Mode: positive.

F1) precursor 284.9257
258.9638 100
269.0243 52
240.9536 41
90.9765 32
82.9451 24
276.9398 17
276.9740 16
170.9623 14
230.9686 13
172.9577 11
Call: No confident formula. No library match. Retention 0.6 min.

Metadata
Source given for the study: environmental samples
MS platform: Q Exactive
Study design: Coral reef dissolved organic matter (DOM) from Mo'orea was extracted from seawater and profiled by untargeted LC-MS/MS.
Method: Q Exactive LC-MS/MS, PPL extract
Setting: coral reef, Mo'orea
Material: seawater DOM (PPL extract)
Title: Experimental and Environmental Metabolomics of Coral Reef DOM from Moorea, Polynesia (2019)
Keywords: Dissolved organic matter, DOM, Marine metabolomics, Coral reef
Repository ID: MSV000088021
